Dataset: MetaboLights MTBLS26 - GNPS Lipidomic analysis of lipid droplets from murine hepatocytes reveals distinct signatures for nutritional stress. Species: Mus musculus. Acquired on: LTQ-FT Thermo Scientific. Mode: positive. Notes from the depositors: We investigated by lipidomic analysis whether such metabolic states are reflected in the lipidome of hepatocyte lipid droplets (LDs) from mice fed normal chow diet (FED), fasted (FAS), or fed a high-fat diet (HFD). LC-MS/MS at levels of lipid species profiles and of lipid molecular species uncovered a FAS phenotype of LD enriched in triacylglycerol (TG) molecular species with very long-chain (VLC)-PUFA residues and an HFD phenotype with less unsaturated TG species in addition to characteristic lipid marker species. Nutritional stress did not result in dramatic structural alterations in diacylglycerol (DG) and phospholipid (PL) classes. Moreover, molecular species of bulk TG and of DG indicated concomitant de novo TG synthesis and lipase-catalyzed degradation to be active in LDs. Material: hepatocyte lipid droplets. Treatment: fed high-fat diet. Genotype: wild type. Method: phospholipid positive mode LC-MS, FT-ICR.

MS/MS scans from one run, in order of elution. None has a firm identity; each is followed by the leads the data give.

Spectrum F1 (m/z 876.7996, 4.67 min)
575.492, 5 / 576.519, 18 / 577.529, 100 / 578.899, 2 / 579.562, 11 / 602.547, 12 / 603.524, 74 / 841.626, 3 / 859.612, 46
Fragments: 602.547 C39H72NO3+, 576.519 C33H70NO6+. Composition C55H106NO6+; not identified further.

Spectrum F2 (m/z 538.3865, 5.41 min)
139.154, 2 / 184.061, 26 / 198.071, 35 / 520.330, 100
Ion formula probably C27H57NO7P+. A better scan would help confirm this. Some main peaks are unassigned, so the spectrum may be mixed.

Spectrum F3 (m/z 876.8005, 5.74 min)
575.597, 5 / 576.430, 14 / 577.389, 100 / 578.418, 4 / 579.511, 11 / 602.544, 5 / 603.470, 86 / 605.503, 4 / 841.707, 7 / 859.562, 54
Ion formula probably C55H106NO6+. A better scan would help confirm this. Some main peaks are unassigned, so the spectrum may be mixed.

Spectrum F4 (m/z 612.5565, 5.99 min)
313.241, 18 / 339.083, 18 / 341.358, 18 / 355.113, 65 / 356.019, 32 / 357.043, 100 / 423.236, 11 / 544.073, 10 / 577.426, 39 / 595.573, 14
Ion formula probably C37H74NO5+. Some main peaks are unassigned, so the spectrum may be mixed.

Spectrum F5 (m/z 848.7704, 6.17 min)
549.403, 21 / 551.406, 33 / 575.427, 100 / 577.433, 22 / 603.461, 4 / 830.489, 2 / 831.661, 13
Ion formula probably C53H102NO6+. Some main peaks are unassigned, so the spectrum may be mixed.

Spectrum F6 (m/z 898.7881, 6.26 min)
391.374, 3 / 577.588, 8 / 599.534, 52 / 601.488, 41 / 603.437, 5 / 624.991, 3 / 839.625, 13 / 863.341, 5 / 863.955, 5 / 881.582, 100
Ion formula probably C55H105NNaO6+. This ion alone may not settle the call. Some main peaks are unassigned, so the spectrum may be mixed.

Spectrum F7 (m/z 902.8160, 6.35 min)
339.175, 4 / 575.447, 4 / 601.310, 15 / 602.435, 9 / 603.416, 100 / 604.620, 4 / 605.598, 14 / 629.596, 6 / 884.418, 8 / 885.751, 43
Ion formula probably C57H108NO6+. Some main peaks are unassigned, so the spectrum may be mixed.

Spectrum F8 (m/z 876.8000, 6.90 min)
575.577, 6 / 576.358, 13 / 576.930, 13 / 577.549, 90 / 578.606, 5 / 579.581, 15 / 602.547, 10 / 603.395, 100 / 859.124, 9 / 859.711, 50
Ion formula probably C55H106NO6+. A better scan would help confirm this. Some main peaks are unassigned, so the spectrum may be mixed.

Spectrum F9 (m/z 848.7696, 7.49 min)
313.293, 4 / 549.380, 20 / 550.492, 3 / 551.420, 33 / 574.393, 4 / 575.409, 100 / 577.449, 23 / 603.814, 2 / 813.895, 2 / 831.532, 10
Composition C53H102NO6+; not identified further. A better scan would help confirm this. Some main peaks are unassigned, so the spectrum may be mixed.

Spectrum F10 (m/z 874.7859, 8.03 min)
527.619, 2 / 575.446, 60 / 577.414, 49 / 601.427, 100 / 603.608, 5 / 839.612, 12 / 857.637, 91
Ion formula probably C55H104NO6+. A better scan would help confirm this. Some main peaks are unassigned, so the spectrum may be mixed.

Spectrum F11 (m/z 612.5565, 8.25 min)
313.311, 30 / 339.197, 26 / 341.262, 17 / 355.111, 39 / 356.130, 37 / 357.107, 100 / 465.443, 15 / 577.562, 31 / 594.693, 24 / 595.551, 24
Ion formula probably C37H74NO5+. A better scan would help confirm this. Some main peaks are unassigned, so the spectrum may be mixed.

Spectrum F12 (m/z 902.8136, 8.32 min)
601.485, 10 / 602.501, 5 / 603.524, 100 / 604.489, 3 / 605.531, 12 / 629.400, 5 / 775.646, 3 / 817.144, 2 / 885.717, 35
Ion formula probably C57H108NO6+. (p = 0.65)

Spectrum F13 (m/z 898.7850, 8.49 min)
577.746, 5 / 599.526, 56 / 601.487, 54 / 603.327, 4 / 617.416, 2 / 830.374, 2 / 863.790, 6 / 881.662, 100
Peaks explained: 601.487 C38H65O5+, 599.526 C36H71O6+. Ion formula probably C57H104NO6+. (p = 0.55)

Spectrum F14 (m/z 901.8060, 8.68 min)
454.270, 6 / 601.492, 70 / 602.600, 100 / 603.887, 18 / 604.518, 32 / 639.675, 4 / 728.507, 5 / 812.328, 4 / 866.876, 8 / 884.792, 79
Ion formula probably C57H106NO6+. What was isolated is the M+1 isotope of that ion.

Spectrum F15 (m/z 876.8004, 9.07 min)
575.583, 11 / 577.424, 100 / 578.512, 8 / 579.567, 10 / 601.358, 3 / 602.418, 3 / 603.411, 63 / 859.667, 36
Fragment formulas: 579.567 C38H75O3+, 578.512 C36H68NO4+. Ion formula probably C55H106NO6+. Some main peaks are unassigned, so the spectrum may be mixed.

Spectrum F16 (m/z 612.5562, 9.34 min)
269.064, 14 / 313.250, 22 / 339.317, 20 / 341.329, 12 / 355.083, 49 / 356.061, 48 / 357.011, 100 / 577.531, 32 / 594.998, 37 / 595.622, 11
Ion formula probably C37H74NO5+. Some main peaks are unassigned, so the spectrum may be mixed.

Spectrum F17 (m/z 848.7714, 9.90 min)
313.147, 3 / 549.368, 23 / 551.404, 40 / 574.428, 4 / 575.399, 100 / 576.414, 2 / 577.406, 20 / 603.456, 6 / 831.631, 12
Ion formula probably C53H102NO6+. Some main peaks are unassigned, so the spectrum may be mixed.

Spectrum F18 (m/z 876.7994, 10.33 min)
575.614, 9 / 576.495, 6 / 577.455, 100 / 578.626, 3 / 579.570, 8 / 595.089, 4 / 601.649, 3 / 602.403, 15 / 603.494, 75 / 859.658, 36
Ion formula probably C55H106NO6+. A better scan would help confirm this. Some main peaks are unassigned, so the spectrum may be mixed.

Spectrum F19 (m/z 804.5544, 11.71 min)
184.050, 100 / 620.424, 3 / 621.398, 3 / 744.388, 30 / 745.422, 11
Ion formula probably C46H79NO8P+. A better scan would help confirm this. (p = 0.75)

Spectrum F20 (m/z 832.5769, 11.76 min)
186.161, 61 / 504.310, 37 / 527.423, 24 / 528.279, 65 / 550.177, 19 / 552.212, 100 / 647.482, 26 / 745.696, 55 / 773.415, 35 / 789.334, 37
Ion formula probably C48H81NO8P+. What was isolated is the M+2 isotope of that ion.

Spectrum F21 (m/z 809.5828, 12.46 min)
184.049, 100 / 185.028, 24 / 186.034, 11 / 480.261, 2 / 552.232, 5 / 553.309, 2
Ion formula probably C45H82N2O8P+. A better scan would help confirm this. (p = 0.68)

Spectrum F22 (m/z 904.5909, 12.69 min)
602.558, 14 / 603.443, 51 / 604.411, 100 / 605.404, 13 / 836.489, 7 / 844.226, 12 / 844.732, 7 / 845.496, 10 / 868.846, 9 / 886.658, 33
Tentatively the lipid PI 38:4 (C47H83O13P, [M+NH4]+). (p = 0.57)

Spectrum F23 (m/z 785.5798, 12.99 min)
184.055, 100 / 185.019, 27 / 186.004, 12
Ion formula probably C43H82N2O8P+. Some main peaks are unassigned, so the spectrum may be mixed.

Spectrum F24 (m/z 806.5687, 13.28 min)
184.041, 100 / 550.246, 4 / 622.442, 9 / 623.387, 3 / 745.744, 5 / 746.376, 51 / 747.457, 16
Likely formula C46H80NO8P ([M+H]+, ion C46H81NO8P+). Likely class: Glycerophospholipids. (p = 0.84)

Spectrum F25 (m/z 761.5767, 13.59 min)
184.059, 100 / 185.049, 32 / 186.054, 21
Ion formula probably C41H82N2O8P+.

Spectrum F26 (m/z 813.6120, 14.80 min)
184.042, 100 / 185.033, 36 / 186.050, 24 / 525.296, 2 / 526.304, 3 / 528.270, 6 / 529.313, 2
Ion formula probably C45H86N2O8P+.

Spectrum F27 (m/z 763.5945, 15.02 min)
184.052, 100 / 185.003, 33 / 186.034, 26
Tentatively the lipid PC 33:1 (C41H80NO8P, [M+NH4]+). A better scan would help confirm this. (p = 0.67)

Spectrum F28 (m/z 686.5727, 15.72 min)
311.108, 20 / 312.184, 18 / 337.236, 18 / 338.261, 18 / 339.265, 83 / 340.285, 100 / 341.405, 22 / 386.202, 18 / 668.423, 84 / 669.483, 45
Peaks explained: 340.285 C20H38NO3+, 337.236 C20H33O4+. Ion formula probably C43H76NO5+. Some main peaks are unassigned, so the spectrum may be mixed.

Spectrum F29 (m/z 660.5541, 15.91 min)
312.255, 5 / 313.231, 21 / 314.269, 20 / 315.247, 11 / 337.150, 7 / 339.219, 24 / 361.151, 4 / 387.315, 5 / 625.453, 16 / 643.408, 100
Ion formula probably C41H74NO5+. A better scan would help confirm this. Some main peaks are unassigned, so the spectrum may be mixed.

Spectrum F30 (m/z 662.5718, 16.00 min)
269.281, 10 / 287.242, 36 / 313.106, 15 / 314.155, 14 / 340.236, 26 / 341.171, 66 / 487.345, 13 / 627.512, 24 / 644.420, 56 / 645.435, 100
Ion formula probably C41H76NO5+. Some main peaks are unassigned, so the spectrum may be mixed.

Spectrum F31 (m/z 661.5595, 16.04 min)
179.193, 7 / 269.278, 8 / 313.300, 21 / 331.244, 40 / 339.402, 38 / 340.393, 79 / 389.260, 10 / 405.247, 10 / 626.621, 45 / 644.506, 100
Ion formula probably C41H74NO5+. What was isolated is the M+1 isotope of that ion. (p = 0.62)

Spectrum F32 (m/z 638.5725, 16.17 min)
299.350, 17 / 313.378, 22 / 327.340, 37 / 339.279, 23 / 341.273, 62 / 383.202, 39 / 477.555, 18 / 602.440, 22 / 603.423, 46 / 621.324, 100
Ion formula probably C39H76NO5+. A better scan would help confirm this. Some main peaks are unassigned, so the spectrum may be mixed.

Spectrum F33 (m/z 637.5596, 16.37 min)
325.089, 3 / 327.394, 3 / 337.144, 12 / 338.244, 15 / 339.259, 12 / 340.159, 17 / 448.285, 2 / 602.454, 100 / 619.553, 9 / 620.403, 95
Ion formula probably C39H74NO5+. What was isolated is the M+1 isotope of that ion.

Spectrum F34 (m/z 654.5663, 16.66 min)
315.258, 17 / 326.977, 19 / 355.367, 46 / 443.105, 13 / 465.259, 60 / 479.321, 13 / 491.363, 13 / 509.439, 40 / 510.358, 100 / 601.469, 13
Ion formula probably C39H76NO6+. A better scan would help confirm this. Some main peaks are unassigned, so the spectrum may be mixed.
